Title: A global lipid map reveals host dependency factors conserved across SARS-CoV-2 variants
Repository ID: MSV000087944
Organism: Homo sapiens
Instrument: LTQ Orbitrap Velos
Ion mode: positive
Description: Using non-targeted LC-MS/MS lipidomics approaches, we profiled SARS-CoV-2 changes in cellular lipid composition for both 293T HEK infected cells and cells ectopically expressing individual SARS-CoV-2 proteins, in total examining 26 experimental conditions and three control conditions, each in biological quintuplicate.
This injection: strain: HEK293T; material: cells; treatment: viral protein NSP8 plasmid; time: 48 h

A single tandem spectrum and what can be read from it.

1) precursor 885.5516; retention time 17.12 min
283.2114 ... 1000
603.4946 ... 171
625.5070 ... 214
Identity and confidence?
Ion formula probably C45H83NaO13P+. This scan alone may not settle the call. Some main peaks are unassigned, so the spectrum may be mixed.
